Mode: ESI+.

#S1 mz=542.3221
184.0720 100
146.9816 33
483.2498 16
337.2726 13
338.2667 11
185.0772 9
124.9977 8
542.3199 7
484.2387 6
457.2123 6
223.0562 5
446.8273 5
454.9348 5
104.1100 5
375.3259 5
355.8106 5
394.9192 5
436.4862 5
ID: Likely the lipid LPC 20:5 (C28H48NO7P, [M+H]+). (p = 0.75). It comes off at 503 s.

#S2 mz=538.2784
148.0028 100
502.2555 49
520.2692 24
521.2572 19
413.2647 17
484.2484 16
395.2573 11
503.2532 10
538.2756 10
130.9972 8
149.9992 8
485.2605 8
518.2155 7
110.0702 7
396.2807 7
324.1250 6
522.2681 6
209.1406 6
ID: [M+Na]+ of C26H45NO7S; probably Taurocholic acid, CC(CCC(=O)NCCS(=O)(=O)O)C1CCC2C3C(O)CC4CC(O)CCC4(C)C3CC(O)C12C or a near isomer. Likely class: Steroids and steroid derivatives. (p = 0.74). It comes off at 312 s.
Ranked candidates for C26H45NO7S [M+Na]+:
  0.08 taurohyocholic acid, CC(CCC(=O)NCCS(=O)(=O)O)C1CCC2C3C(O)C(O)C4CC(O)CCC4(C)C3CCC12C
  0.06 CC(CCC(=O)NCCS(=O)(=O)O)C1CCC2C3CC(O)C4CC(O)CCC4(C)C3CC(O)C12C
  0.04 Taurocholic acid, CC(CCC(=O)NCCS(=O)(=O)O)C1CCC2C3C(O)CC4CC(O)CCC4(C)C3CC(O)C12C
  0.04 CC(CCC(=O)NCCS(=O)(=O)O)C1CCC2C3C(O)CC4CC(O)CCC4(C)C3(O)CCC12C
  0.78 other

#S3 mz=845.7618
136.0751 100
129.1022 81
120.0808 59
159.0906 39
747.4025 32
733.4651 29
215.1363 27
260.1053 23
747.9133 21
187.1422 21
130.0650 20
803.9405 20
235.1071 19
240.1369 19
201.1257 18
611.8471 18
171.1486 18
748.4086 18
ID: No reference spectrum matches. No formula scored well. Low-mass fragments fit 159.0906 C10H11N2+, 129.1022 C6H13N2O+, 120.0808 C8H10N+. It comes off at 341 s.

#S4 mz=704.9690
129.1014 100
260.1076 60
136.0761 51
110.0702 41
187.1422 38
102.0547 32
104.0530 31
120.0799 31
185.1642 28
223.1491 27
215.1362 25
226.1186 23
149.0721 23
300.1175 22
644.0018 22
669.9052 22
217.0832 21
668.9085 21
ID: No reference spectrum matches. No formula scored well. Low-mass fragments fit 136.0761 C8H10NO+, 120.0799 C8H10N+, 102.0547 C4H8NO2+. It comes off at 338 s.

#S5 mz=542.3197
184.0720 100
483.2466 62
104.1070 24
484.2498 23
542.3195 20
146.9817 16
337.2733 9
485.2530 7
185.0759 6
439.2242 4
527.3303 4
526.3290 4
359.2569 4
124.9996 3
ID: Tentative composition C26H50NNaO7P+. Likely class: Glycerophospholipids. (p = 0.87). It comes off at 509 s.

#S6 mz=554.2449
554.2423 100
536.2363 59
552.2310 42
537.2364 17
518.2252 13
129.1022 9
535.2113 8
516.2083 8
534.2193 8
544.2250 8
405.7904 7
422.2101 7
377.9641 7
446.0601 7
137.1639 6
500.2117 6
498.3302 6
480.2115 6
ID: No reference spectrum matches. Candidate ion formulas, none certain: C27H37N3NaO8+, score 0.21. Losses from the precursor: 2 H2O to 518.2252, 3 H2O to 500.2117. Low-mass fragments fit 129.1022 C6H13N2O+. It comes off at 317 s.

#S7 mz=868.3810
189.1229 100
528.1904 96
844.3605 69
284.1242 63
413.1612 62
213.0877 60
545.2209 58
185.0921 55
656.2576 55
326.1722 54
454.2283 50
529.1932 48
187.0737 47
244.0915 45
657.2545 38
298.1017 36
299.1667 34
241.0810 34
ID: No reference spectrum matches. No formula scored well. It comes off at 199 s.

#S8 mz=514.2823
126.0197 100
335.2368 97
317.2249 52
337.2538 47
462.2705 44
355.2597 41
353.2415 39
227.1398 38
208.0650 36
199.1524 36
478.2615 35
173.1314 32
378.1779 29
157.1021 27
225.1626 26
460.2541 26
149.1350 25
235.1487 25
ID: Tentative composition C26H44NO7S+. Likely class: Steroids and steroid derivatives. (p = 0.88). It comes off at 323 s.

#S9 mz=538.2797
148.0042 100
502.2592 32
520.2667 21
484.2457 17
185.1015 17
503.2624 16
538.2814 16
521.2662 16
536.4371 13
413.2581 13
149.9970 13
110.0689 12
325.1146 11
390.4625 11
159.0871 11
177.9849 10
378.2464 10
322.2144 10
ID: Tentative composition C26H45NNaO7S+. Likely class: Steroids and steroid derivatives. (p = 0.61). It comes off at 305 s.
Ranked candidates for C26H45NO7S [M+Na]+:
  0.09 taurohyocholic acid, CC(CCC(=O)NCCS(=O)(=O)O)C1CCC2C3C(O)C(O)C4CC(O)CCC4(C)C3CCC12C
  0.04 CC(CCC(=O)NCCS(=O)(=O)O)C1CCC2C3CC(O)C4CC(O)CCC4(C)C3CC(O)C12C
  0.03 CC(CCC(=O)NCCS(=O)(=O)O)C1CCC2C3(O)CCC4CC(O)CCC4(C)C3CC(O)C12C
  0.84 other

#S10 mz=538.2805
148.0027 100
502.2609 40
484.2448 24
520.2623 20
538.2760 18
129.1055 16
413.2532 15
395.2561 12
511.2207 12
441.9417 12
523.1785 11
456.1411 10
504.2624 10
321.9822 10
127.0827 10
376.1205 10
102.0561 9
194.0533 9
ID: Tentatively Taurocholic acid, CC(CCC(=O)NCCS(=O)(=O)O)C1CCC2C3C(O)CC4CC(O)CCC4(C)C3CC(O)C12C or a related isomer (C26H45NO7S, [M+Na]+). Likely class: Steroids and steroid derivatives. (p = 0.59). It comes off at 303 s.

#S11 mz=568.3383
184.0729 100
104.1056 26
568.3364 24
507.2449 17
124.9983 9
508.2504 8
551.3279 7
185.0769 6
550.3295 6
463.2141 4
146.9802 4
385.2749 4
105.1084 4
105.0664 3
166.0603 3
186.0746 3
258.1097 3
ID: Likely the lipid LPC 22:6 (C30H50NO7P, [M+H]+). This scan alone may not settle the call. (p = 0.71). It comes off at 512 s.

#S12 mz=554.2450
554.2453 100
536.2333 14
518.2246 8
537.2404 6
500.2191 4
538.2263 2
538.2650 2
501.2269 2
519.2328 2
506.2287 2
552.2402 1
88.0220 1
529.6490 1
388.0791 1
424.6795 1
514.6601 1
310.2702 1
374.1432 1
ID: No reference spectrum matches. Candidate ion formulas, none certain: C25H42NNaO9P+, score 0.10. Losses from the precursor: H2O to 536.2333, 2 H2O to 518.2246. It comes off at 346 s.

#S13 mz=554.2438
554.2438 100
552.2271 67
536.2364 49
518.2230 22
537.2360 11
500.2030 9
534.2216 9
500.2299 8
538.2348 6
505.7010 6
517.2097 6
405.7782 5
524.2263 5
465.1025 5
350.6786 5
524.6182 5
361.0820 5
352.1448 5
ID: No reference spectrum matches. Candidate ion formulas, none certain: C27H35F3N3O6+, score 0.11. Losses from the precursor: 2 H2O to 518.2230. It comes off at 315 s.

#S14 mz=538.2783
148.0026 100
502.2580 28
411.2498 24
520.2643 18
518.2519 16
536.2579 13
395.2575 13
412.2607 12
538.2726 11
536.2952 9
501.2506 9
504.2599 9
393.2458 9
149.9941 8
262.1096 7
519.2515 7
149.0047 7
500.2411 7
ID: [M+Na]+ of C26H45NO7S; probably Taurocholic acid, CC(CCC(=O)NCCS(=O)(=O)O)C1CCC2C3C(O)CC4CC(O)CCC4(C)C3CC(O)C12C or a near isomer. Likely class: Steroids and steroid derivatives. (p = 0.73). It comes off at 317 s.
Ranked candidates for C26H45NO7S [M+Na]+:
  0.16 taurohyocholic acid, CC(CCC(=O)NCCS(=O)(=O)O)C1CCC2C3C(O)C(O)C4CC(O)CCC4(C)C3CCC12C
  0.12 Taurocholic acid, CC(CCC(=O)NCCS(=O)(=O)O)C1CCC2C3C(O)CC4CC(O)CCC4(C)C3CC(O)C12C
  0.04 CC(CCC(=O)NCCS(=O)(=O)O)C1CCC2C3CC(O)C4CC(O)CCC4(C)C3CC(O)C12C
  0.03 CC(CCC(=O)NCCS(=O)(=O)O)C1CCC2C3C(O)CC4CC(O)CCC4(C)C3C(O)CC12C
  0.65 other

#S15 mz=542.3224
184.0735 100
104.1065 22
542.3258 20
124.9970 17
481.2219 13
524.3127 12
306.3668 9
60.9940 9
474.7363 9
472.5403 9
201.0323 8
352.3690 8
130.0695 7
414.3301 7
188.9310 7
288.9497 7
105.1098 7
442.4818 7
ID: Likely the lipid LPC 20:5 (C28H48NO7P, [M+H]+). (p = 0.76). It comes off at 490 s.

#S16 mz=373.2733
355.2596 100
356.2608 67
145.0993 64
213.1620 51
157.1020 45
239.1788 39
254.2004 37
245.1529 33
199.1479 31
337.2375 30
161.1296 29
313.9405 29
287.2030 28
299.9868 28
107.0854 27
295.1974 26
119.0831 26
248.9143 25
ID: Ion formula C24H37O3+; adduct and structure open. Some main peaks are unassigned, so the spectrum may be mixed. It comes off at 411 s.

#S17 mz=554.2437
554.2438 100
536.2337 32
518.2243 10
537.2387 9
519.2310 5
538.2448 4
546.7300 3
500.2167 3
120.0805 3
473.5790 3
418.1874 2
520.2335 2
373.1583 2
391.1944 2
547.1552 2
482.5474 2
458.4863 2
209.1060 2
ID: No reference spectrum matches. No formula scored well. Losses from the precursor: H2O to 536.2337. Low-mass fragments fit 120.0805 C8H10N+. It comes off at 311 s.

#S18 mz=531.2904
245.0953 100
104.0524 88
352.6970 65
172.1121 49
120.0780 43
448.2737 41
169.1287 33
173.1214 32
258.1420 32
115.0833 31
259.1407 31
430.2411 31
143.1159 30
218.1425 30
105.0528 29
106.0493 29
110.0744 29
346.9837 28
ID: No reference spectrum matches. No formula scored well. Low-mass fragments fit 172.1121 C12H14N+, 106.0493 C3H8NO3+. It comes off at 234 s.

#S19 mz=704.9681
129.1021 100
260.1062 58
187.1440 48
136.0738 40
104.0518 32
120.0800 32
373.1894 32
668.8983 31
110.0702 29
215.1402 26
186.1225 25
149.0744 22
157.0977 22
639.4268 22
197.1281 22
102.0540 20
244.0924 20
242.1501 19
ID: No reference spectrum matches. No formula scored well. Low-mass fragments fit 129.1021 C6H13N2O+, 120.0800 C8H10N+, 102.0540 C4H8NO2+. It comes off at 325 s.

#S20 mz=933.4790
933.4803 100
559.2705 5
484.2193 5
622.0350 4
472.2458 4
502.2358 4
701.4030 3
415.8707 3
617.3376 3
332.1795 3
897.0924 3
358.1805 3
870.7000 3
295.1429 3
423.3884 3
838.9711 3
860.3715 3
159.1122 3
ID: Tentative composition C46H65N10O11+. Another ion of the same compound would help confirm this. (p = 0.65). It comes off at 257 s.

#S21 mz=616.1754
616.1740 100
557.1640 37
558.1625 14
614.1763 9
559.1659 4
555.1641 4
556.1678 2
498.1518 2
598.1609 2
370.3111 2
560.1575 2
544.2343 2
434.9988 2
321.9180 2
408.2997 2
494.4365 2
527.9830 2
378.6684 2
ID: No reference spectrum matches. Candidate ion formulas, none certain: C26H29F3N3O11+, score 0.18. It comes off at 431 s.

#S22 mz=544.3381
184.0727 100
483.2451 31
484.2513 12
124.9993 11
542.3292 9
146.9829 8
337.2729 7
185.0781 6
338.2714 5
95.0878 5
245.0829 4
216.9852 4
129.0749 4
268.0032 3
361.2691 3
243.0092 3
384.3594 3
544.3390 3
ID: A weak lead: LPC 20:4, C28H50NO7P, [M+H]+. (p = 0.68). It comes off at 505 s.

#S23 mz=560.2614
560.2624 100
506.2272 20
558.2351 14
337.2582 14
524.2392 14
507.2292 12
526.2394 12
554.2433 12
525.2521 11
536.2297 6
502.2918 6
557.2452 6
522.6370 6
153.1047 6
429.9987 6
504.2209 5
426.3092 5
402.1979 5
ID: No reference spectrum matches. No formula scored well. Losses from the precursor: 2 H2O to 524.2392, 3 H2O to 506.2272. It comes off at 348 s.

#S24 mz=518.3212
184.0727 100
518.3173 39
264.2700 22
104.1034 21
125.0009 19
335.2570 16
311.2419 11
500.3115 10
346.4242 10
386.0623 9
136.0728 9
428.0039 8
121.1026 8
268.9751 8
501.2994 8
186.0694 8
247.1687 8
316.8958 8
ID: C26H49NO7P+; most likely C26H48NO7P as [M+H]+. No structure assigned. Likely class: Glycerophospholipids. (p = 0.76). It comes off at 484 s.

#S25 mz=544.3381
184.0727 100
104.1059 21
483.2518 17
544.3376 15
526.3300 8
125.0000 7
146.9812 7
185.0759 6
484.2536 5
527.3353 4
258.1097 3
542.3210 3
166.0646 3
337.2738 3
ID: Likely the lipid LPC 20:4 (C28H50NO7P, [M+H]+). (p = 0.87). It comes off at 512 s.

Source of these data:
Source: Mus musculus
MS platform: maXis
Preparation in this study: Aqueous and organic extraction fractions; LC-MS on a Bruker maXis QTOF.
Extract: aqueous
Study: Mouse dataset
